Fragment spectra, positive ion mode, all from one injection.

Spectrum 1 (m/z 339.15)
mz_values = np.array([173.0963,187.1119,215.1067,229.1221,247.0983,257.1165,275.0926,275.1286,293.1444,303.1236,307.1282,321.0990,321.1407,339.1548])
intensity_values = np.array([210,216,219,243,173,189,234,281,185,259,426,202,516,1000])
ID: Reads as calcium adduct ion (CaC11H29N3O4S+). (p = 0.60). Retention time: 3.8 min.

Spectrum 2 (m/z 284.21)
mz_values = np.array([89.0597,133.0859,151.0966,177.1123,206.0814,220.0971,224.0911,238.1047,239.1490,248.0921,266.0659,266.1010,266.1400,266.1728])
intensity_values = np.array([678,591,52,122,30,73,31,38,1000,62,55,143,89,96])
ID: No formula scored well. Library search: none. Retention time: 2.2 min.

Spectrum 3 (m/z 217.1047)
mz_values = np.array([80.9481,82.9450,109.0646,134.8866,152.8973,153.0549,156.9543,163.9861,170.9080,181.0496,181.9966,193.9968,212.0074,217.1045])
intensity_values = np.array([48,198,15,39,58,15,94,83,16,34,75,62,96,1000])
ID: No formula scored well. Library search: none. Retention time: 0.7 min.

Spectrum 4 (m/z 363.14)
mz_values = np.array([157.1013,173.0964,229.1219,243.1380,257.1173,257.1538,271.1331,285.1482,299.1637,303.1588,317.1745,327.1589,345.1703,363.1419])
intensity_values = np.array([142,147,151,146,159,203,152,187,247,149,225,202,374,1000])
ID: No formula scored well. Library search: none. Retention time: 6.8 min.

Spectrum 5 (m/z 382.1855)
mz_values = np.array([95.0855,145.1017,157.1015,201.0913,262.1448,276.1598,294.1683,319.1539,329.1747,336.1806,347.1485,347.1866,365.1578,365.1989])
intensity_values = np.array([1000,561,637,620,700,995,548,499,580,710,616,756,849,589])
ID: Small ions: 95.0855 C7H11+. No formula scored well. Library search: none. Retention time: 7.1 min.

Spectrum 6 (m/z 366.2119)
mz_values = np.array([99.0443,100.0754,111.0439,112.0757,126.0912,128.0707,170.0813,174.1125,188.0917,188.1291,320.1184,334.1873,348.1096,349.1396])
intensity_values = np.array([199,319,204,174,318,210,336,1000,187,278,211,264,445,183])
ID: Small ions: 174.1125 C8H16NO3+, 128.0707 C6H10NO2+, 126.0912 C7H12NO+, 112.0757 C6H10NO+, 111.0439 C6H7O2+, 100.0754 C5H10NO+, 99.0443 C5H7O2+. No formula scored well. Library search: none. Retention time: 2.3 min.

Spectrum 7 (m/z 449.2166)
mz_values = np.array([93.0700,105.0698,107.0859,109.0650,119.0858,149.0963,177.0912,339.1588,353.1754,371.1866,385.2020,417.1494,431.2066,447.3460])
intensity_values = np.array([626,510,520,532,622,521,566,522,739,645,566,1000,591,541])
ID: Small ions: 149.0963 C10H13O+, 119.0858 C9H11+, 109.0650 C7H9O+, 107.0859 C8H11+, 105.0698 C8H9+, 93.0700 C7H9+. No formula scored well. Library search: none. Retention time: 7.9 min.

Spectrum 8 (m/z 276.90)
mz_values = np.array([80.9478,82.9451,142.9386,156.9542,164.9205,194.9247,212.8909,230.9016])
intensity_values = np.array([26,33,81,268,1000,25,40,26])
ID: Likely inorganic or metal-containing ion. (p = 0.80). Retention time: 0.7 min.

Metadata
Source given for the study: environmental samples
Acquired on: Q Exactive
This injection: latitude and longitude as deposited: 34.85 N, 121.41 W; extract: PPL solid-phase extraction, methanol elution; method: C18 reverse phase, positive ESI, Q Exactive; material: seawater dissolved organic matter
Data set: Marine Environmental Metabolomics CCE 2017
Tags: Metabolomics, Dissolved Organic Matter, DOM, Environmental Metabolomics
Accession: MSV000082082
